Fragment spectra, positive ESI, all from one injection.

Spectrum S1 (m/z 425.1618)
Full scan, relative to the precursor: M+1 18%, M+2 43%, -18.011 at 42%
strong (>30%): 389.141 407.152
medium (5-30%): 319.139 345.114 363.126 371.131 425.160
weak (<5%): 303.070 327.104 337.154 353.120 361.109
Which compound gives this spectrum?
Precursor loses H2O to 407.152, 2 H2O to 389.141, 3 H2O to 371.131. tR 10.0 min. Energy setting: 32.

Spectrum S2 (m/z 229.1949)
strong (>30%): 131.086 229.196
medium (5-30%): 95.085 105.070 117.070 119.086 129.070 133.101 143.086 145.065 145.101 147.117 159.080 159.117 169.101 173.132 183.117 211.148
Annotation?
Precursor loses C4H8 to 173.132. Low-mass fragments fit 173.132 C13H17+, 159.117 C12H15+, 147.117 C11H15+, 145.101 C11H13+, 143.086 C11H11+, 133.101 C10H13+, 131.086 C10H11+, 129.070 C10H9+, 119.086 C9H11+, 117.070 C9H9+, 105.070 C8H9+, 95.085 C7H11+. The spectrum may be mixed. tR 10.0 min. Energy setting: 32.

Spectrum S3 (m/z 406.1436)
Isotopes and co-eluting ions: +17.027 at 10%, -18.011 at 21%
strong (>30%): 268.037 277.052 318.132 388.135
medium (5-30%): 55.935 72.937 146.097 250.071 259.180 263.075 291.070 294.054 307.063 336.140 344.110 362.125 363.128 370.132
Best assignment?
Reads as iron adduct ion (FeC17H33NO4Cl+). A better scan would help confirm this. tR 10.0 min. Energy setting: 32.

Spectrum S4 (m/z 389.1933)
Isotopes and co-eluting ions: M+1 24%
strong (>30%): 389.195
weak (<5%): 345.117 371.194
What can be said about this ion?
Composition C20H30NaO6+; not identified further. A better scan would help confirm this. tR 9.9 min. Energy setting: 32.

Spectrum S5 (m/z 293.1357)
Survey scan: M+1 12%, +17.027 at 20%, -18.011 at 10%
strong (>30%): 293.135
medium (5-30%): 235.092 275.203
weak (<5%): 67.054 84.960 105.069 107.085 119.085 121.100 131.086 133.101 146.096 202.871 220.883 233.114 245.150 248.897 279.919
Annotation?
Reads as inorganic or metal-containing ion. A better scan would help confirm this. tR 9.9 min. Energy setting: 32.

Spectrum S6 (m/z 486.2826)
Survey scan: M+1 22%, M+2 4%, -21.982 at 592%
strong (>30%): 424.282 [C25H39NNaO3+ loss of CH2O3] 442.293 [C25H41NNaO4+ loss of CO2] 486.282 [C26H41NNaO6+ precursor]
medium (5-30%): 339.193 [C20H28NaO3+] 357.203 [C20H30NaO4+]
weak (<5%): 54.028 165.089 300.194 312.192 326.208 372.214 [C20H31NNaO4+] 402.303 468.271 [C26H39NNaO5+ loss of H2O]
Annotation?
Ion C26H41NNaO6+, likely [M+Na]+ of C26H41NO6; structure open. tR 9.9 min. Energy setting: 32.

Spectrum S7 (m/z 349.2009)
strong (>30%): 299.201 317.211
medium (5-30%): 81.070 [C6H9+] 93.070 [C7H9+] 95.086 [C7H11+] 105.070 [C8H9+] 119.086 [C9H11+] 131.086 [C10H11+] 143.086 [C11H11+] 145.101 [C11H13+] 157.101 [C12H13+] 159.117 [C12H15+] 171.117 [C13H15+] 201.127 [C14H17O+] 259.169 [C17H23O2+ loss of C3H6O3] 271.209 281.190 289.217
Identity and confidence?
Composition C20H29O5+; not identified further. The spectrum may be mixed. tR 9.9 min. Energy setting: 32.

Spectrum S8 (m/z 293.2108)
strong (>30%): 81.070 [C6H9+] 91.054 [C7H7+] 93.070 [C7H9+] 105.070 [C8H9+] 119.086 [C9H11+] 131.086 [C10H11+] 133.101 [C10H13+] 159.118 [C12H15+] 275.206 293.211 [C18H29O3+ precursor]
medium (5-30%): 79.054 [C6H7+] 95.086 [C7H11+] 117.070 [C9H9+] 121.101 [C9H13+] 145.102 [C11H13+] 147.117 [C11H15+] 245.153 257.153
Best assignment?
Ion C18H29O3+, likely [M+H]+ of C18H28O3; structure open. Class: Fatty Acyls. The spectrum may be mixed. tR 10.0 min. Energy setting: 32.

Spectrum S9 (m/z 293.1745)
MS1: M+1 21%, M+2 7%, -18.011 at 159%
strong (>30%): 105.070 [C8H9+] 119.086 [C9H11+] 133.101 [C10H13+] 159.117 [C12H15+] 275.206
medium (5-30%): 79.054 [C6H7+] 81.070 [C6H9+] 91.054 [C7H7+] 93.070 [C7H9+] 95.086 [C7H11+] 117.070 [C9H9+] 121.101 [C9H13+] 131.086 [C10H11+] 145.102 [C11H13+] 147.117 [C11H15+] 159.081 [C11H11O+] 245.153 [C16H21O2+ loss of CH4O2] 257.193
What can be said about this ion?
Composition C17H25O4+; not identified further. tR 10.0 min. Energy setting: 32.

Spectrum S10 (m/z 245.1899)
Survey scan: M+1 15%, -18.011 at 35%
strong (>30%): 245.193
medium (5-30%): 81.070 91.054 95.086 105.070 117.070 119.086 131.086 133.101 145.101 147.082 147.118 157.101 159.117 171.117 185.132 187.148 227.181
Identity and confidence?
Low-mass fragments fit 171.117 C13H15+, 159.117 C12H15+, 157.101 C12H13+, 145.101 C11H13+, 133.101 C10H13+, 131.086 C10H11+, 119.086 C9H11+, 117.070 C9H9+, 105.070 C8H9+, 95.086 C7H11+, 91.054 C7H7+, 81.070 C6H9+. Commonly read as 91.054 (benzyl or tropylium), though other structures fit. tR 9.9 min. Energy setting: 32.

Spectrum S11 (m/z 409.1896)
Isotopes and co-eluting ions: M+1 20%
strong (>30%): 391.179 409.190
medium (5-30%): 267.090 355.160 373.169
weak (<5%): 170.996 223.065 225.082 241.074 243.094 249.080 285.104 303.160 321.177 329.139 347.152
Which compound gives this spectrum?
Reads as metal adduct ion. tR 10.0 min. Energy setting: 32.

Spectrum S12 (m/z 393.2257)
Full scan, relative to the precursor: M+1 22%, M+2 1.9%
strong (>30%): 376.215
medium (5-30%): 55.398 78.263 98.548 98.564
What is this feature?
Tentative composition C20H34NaO6+. A better scan would help confirm this. Some main peaks are unassigned, so the spectrum may be mixed. tR 9.9 min. Energy setting: 32.

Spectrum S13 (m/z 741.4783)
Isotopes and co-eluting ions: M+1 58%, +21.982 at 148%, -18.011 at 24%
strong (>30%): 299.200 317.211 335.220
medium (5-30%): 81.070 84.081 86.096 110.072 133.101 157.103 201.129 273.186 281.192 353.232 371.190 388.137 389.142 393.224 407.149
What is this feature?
Low-mass fragments fit 133.101 C10H13+, 86.096 C5H12N+, 84.081 C5H10N+, 81.070 C6H9+. tR 10.0 min. Energy setting: 32.

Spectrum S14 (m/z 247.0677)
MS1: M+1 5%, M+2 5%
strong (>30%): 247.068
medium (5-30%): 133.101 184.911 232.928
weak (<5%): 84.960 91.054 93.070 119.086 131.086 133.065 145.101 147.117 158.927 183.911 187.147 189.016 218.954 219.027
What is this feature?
Low-mass fragments fit 93.070 C7H9+, 91.054 C7H7+. Commonly read as 91.054 (benzyl or tropylium), though other structures fit. tR 9.9 min. Energy setting: 32.

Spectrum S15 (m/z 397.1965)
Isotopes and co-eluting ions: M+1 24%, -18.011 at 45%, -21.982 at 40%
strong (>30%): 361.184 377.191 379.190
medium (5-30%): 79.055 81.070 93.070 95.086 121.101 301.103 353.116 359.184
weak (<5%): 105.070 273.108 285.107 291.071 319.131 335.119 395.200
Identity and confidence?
Precursor loses HF to 377.191. Low-mass fragments fit 121.101 C9H13+, 95.086 C7H11+, 93.070 C7H9+, 81.070 C6H9+, 79.055 C6H7+. tR 9.9 min. Energy setting: 32.

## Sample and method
Mass spectrometer: Thermo Q Exactive HF-X Orbitrap
Preparation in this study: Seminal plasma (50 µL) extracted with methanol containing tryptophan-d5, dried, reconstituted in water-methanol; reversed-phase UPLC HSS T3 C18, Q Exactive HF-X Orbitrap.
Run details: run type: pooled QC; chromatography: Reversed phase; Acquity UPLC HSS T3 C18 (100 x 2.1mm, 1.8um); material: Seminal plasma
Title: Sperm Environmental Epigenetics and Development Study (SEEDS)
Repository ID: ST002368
